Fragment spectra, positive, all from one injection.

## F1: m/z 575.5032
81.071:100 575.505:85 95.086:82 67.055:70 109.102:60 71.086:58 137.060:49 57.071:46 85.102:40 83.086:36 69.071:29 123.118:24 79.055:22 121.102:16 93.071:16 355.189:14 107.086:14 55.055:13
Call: Best ion formula, uncertain: C37H67O4+. Likely class: Glycerolipids. A better scan would help confirm this. RT = 6.6 min.
Peak formulas, by exact mass: 55.055 C4H7+; 57.071 C4H9+; 67.055 C5H7+; 69.071 C5H9+; 71.086 C5H11+; 79.055 C6H7+; 81.071 C6H9+; 83.086 C6H11+; 85.102 C6H13+; 93.071 C7H9+; 95.086 C7H11+; 107.086 C8H11+; 109.102 C8H13+; 121.102 C9H13+; 123.118 C9H15+; 575.505 C37H67O4+ (precursor)

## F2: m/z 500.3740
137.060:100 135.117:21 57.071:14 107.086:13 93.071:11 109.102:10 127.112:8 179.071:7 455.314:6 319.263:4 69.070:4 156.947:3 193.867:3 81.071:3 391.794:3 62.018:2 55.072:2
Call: Best ion formula, uncertain: C31H50NO4+. RT = 6.6 min.
Peak formulas, by exact mass: 57.071 C4H9+; 93.071 C7H9+; 107.086 C8H11+; 109.102 C8H13+; 127.112 C8H15O+; 135.117 C10H15+; 179.071 C10H11O3+; 319.263 C21H35O2+ (loss of C10H15NO2)

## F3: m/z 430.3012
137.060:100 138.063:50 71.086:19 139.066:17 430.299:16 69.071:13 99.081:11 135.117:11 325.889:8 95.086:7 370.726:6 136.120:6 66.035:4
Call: Small ions: 135.117 C10H15+, 99.081 C6H11O+, 95.086 C7H11+, 69.071 C5H9+. RT = 6.7 min

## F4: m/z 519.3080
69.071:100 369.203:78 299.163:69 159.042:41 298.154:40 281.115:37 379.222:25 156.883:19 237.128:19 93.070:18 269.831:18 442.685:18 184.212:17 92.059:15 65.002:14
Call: Formula candidates: C26H48O8P+ 0.59; C31H44NaO5+ 0.14. Top candidate: [M+H]+ of C26H47O8P. Assuming C26H48O8P+: fragments: 369.203 C16H34O7P+, 299.163 C12H28O6P+, 281.115 C11H22O6P+, 237.128 C17H17O+, 159.042 C3H12O5P+, 93.070 C7H9+, 69.071 C5H9+, 65.002 C4HO+. RT = 6.7 min

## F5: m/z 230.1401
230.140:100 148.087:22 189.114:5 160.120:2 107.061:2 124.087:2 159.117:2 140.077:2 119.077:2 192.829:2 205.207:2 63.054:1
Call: Best ion formula, uncertain: C12H16N5+. RT = 6.7 min.
Chance of each structure for C12H15N5 [M+H]+: Cc1cc(Nc2cc(C)nc(C)n2)nc(C)n1, p=53%; other, p=47%
Peak formulas, by exact mass: 107.061 C6H7N2+ (loss of C6H9N3); 124.087 C6H10N3+ (loss of C6H6N2); 148.087 C8H10N3+ (loss of C4H6N2); 189.114 C10H13N4+ (loss of C2H3N); 230.140 C12H16N5+ (precursor)

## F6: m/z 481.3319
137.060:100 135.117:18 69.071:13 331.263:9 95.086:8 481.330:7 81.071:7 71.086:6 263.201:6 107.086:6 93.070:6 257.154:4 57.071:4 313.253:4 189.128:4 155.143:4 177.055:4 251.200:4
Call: Formula candidates: C31H45O4+ 0.70. Top candidate: [M+H]+ of C31H44O4. Assuming C31H45O4+: main product ions: 331.263 C22H35O2+, 263.201 C17H27O2+, 257.154 C17H21O2+, 135.117 C10H15+, 107.086 C8H11+, 95.086 C7H11+, 93.070 C7H9+, 81.071 C6H9+, 71.086 C5H11+, 69.071 C5H9+, 57.071 C4H9+. RT = 6.8 min

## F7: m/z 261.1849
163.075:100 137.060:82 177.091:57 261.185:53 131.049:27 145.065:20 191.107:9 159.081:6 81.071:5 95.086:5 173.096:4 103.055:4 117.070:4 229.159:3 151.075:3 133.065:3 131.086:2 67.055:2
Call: Tentatively Paradol, CCCCCCCC(=O)CCc1ccc(O)c(OC)c1 or a related isomer (C17H26O3, [M+H-H2O]+). Likely class: Phenols. RT = 6.8 min.
Chance of each structure for C17H26O3 [M+H-H2O]+: Paradol, CCCCCCCC(=O)CCc1ccc(O)c(OC)c1, p=38%; other, p=62%
Peak formulas, by exact mass: 81.071 C6H9+ (loss of C11H16O2); 95.086 C7H11+ (loss of C10H14O2); 131.049 C9H7O+ (loss of C8H18O); 145.065 C10H9O+ (loss of C7H16O); 159.081 C11H11O+ (loss of C6H14O); 163.075 C10H11O2+ (loss of C7H14); 177.091 C11H13O2+ (loss of C6H12); 191.107 C12H15O2+ (loss of C5H10); 261.185 C17H25O2+ (precursor)

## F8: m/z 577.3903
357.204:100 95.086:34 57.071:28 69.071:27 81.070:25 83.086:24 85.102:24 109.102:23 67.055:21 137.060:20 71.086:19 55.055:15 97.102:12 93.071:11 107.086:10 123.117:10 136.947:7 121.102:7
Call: Small ions: 123.117 C9H15+, 121.102 C9H13+, 109.102 C8H13+, 107.086 C8H11+, 97.102 C7H13+, 95.086 C7H11+, 83.086 C6H11+, 81.070 C6H9+, 71.086 C5H11+. RT = 6.9 min

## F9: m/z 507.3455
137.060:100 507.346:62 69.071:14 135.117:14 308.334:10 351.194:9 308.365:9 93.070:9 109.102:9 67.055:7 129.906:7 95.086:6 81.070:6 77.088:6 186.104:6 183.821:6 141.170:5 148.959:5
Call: Formula candidates: C26H52O7P+ 0.32; C33H47O4+ 0.13. Small ions: 135.117 C10H15+, 109.102 C8H13+, 95.086 C7H11+, 93.070 C7H9+, 81.070 C6H9+, 69.071 C5H9+, 67.055 C5H7+. RT = 6.9 min

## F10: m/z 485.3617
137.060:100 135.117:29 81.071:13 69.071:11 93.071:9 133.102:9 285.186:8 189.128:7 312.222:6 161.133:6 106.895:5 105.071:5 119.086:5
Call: Formula candidates: C31H49O4+ 0.59. Top candidate: [M+H]+ of C31H48O4. Assuming C31H49O4+: main product ions: 285.186 C19H25O2+, 189.128 C13H17O+, 161.133 C12H17+, 135.117 C10H15+, 133.102 C10H13+, 119.086 C9H11+, 105.071 C8H9+, 93.071 C7H9+, 81.071 C6H9+, 69.071 C5H9+. RT = 6.9 min

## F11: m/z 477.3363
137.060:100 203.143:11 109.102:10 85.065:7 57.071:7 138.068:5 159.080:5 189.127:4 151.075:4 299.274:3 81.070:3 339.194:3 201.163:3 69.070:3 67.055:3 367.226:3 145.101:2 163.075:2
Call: Best ion formula, uncertain: C32H45O3+. RT = 6.9 min.
Peak formulas, by exact mass: 57.071 C4H9+; 85.065 C5H9O+; 109.102 C8H13+; 159.080 C11H11O+; 189.127 C13H17O+; 203.143 C14H19O+

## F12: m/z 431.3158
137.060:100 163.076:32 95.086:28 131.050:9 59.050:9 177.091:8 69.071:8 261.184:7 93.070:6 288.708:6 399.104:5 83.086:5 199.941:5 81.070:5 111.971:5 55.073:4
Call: Best ion formula, uncertain: C27H43O4+. RT = 6.9 min.
Chance of each structure for C27H42O4 [M+H]+: CCCCCC1CC(CCc2ccc(O)c(OC)c2)OC(C=C(C)CCC=C(C)C)O1, p=49%; other, p=51%
Peak formulas, by exact mass: 59.050 C3H7O+; 69.071 C5H9+; 81.070 C6H9+; 83.086 C6H11+; 93.070 C7H9+; 95.086 C7H11+; 131.050 C9H7O+; 163.076 C10H11O2+; 177.091 C11H13O2+; 261.184 C17H25O2+ (loss of C10H18O2)

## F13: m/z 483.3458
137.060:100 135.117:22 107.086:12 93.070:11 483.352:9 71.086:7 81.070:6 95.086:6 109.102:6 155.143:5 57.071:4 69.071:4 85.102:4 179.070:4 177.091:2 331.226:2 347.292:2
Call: Best ion formula, uncertain: C29H48NaO4+. This spectrum alone may not be enough to confirm it. RT = 6.9 min.
Peak formulas, by exact mass: 57.071 C4H9+; 71.086 C5H11+; 81.070 C6H9+; 93.070 C7H9+; 95.086 C7H11+; 107.086 C8H11+; 109.102 C8H13+; 135.117 C10H15+; 155.143 C10H19O+

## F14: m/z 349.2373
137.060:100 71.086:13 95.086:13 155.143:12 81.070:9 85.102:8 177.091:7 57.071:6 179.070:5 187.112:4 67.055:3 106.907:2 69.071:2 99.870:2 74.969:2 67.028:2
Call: Tentatively [10]-Gingerdione, CCCCCCCCCC(=O)CC(=O)CCc1ccc(O)c(OC)c1 or a related isomer (C21H32O4, [M+H]+). Likely class: Phenols. RT = 7.0 min.
Chance of each structure for C21H32O4 [M+H]+: [10]-Gingerdione, CCCCCCCCCC(=O)CC(=O)CCc1ccc(O)c(OC)c1, p=19%; other, p=81%
Peak formulas, by exact mass: 57.071 C4H9+; 71.086 C5H11+; 81.070 C6H9+; 85.102 C6H13+; 95.086 C7H11+; 155.143 C10H19O+ (loss of C11H14O3); 177.091 C11H13O2+ (loss of C10H20O2); 179.070 C10H11O3+ (loss of C11H22O); 187.112 C13H15O+ (loss of C8H18O3)

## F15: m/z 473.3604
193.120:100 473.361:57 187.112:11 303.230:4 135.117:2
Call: Best ion formula, uncertain: C28H50NaO4+. RT = 7.0 min.
Peak formulas, by exact mass: 187.112 C13H15O+; 193.120 C10H18NaO2+; 303.230 C18H32NaO2+ (loss of C10H18O2); 473.361 C28H50NaO4+ (precursor)

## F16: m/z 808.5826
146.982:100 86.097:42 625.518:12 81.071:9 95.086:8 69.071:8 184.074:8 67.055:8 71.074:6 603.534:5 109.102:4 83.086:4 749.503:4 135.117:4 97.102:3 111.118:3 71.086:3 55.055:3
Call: Ion C44H84NNaO8P+, likely [M+Na]+ of C44H84NO8P; structure open. Likely class: Glycerophospholipids. RT = 7.0 min.
Peak formulas, by exact mass: 67.055 C5H7+; 69.071 C5H9+; 81.071 C6H9+; 83.086 C6H11+; 86.097 C5H12N+; 95.086 C7H11+; 109.102 C8H13+; 146.982 C2H5NaO4P+; 603.534 C37H72NaO4+

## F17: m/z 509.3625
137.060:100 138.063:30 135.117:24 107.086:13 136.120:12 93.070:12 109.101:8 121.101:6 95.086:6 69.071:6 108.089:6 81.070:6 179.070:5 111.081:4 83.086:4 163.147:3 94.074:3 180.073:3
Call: Formula candidates: C33H49O4+ 0.71. Top candidate: [M+H]+ of C33H48O4. Assuming C33H49O4+: fragments: 179.070 C10H11O3+, 135.117 C10H15+, 121.101 C9H13+, 109.101 C8H13+, 107.086 C8H11+, 95.086 C7H11+, 93.070 C7H9+, 81.070 C6H9+, 69.071 C5H9+. RT = 7.0 min

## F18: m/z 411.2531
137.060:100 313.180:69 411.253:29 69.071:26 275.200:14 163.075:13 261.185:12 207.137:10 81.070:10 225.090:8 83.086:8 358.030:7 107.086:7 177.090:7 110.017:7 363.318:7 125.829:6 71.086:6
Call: Best ion formula, uncertain: C26H35O4+. RT = 7.1 min.
Peak formulas, by exact mass: 69.071 C5H9+; 71.086 C5H11+; 81.070 C6H9+; 83.086 C6H11+; 107.086 C8H11+; 163.075 C10H11O2+; 207.137 C13H19O2+; 261.185 C17H25O2+ (loss of C9H10O2); 313.180 C20H25O3+ (loss of C6H10O); 411.253 C26H35O4+ (precursor)

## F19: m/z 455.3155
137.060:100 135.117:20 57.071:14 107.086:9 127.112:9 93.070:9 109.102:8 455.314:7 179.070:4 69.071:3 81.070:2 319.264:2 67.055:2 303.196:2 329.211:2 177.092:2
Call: Best ion formula, uncertain: C29H43O4+. RT = 7.1 min.
Peak formulas, by exact mass: 57.071 C4H9+; 93.070 C7H9+; 107.086 C8H11+; 109.102 C8H13+; 127.112 C8H15O+; 135.117 C10H15+; 455.314 C29H43O4+ (precursor)

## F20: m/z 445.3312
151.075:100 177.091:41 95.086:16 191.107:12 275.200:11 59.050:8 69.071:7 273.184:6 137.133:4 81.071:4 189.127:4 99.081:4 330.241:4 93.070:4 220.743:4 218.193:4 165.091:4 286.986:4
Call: Tentatively CCCCCC1CC(CCc2ccc(OC)c(OC)c2)OC(C=C(C)CCC=C(C)C)O1 (C28H44O4, [M+H]+). RT = 7.1 min.
Chance of each structure for C28H44O4 [M+H]+: CCCCCC1CC(CCc2ccc(OC)c(OC)c2)OC(C=C(C)CCC=C(C)C)O1, p=63%; other, p=37%
Peak formulas, by exact mass: 59.050 C3H7O+; 69.071 C5H9+; 81.071 C6H9+; 95.086 C7H11+; 99.081 C6H11O+; 137.133 C10H17+; 151.075 C9H11O2+; 177.091 C11H13O2+; 189.127 C13H17O+; 191.107 C12H15O2+; 275.200 C18H27O2+ (loss of C10H18O2)

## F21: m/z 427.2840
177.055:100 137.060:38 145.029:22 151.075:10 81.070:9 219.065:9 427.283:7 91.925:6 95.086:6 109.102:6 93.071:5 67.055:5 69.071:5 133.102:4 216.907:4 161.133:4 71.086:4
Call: Ion C27H39O4+, likely [M+H]+ of C27H38O4; structure open. RT = 7.1 min.
Peak formulas, by exact mass: 67.055 C5H7+; 69.071 C5H9+; 71.086 C5H11+; 81.070 C6H9+; 93.071 C7H9+; 95.086 C7H11+; 109.102 C8H13+; 133.102 C10H13+; 145.029 C9H5O2+; 151.075 C9H11O2+; 161.133 C12H17+; 177.055 C10H9O3+; 219.065 C12H11O4+; 427.283 C27H39O4+ (precursor)

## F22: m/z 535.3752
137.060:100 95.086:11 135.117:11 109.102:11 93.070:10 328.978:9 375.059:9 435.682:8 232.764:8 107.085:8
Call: Formula candidates: C28H56O7P+ 0.51; C30H51N2O6+ 0.16. Top candidate: [M+H]+ of C28H55O7P. Assuming C28H56O7P+: main product ions: 135.117 C10H15+, 109.102 C8H13+, 107.085 C8H11+, 95.086 C7H11+, 93.070 C7H9+. RT = 7.2 min

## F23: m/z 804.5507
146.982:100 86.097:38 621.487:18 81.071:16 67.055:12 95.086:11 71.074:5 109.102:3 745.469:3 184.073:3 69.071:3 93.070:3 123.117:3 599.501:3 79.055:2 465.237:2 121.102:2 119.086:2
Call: Tentatively the lipid PC 36:4 (C44H80NO8P, [M+Na]+). RT = 7.2 min.
Peak formulas, by exact mass: 67.055 C5H7+; 81.071 C6H9+; 86.097 C5H12N+; 95.086 C7H11+; 146.982 C2H5NaO4P+

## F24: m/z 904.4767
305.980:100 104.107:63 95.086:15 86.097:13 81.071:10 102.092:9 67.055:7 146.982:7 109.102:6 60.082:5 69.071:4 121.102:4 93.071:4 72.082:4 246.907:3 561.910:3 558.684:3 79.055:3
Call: Small ions: 104.107 C5H14NO+, 95.086 C7H11+, 86.097 C5H12N+. Commonly read as 104.107 (choline), though other structures fit. RT = 7.3 min

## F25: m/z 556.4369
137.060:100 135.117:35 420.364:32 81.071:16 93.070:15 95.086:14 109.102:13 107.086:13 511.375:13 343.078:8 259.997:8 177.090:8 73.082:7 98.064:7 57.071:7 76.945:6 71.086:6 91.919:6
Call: Best ion formula, uncertain: C35H58NO4+. RT = 7.3 min.
Peak formulas, by exact mass: 57.071 C4H9+; 71.086 C5H11+; 81.071 C6H9+; 93.070 C7H9+; 95.086 C7H11+; 107.086 C8H11+; 109.102 C8H13+; 135.117 C10H15+; 177.090 C11H13O2+; 420.364 C30H46N+ (loss of C5H12O4)

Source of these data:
Organism listed for the study: Homo sapiens
Acquired on: Q Exactive
Run details: material: food: ginger; method: C18 reverse phase, ESI positive, Q Exactive; extract: methanol-water (1:1)
Project: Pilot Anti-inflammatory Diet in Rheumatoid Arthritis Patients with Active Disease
Keywords: rheumatoid arthritis, diet
Repository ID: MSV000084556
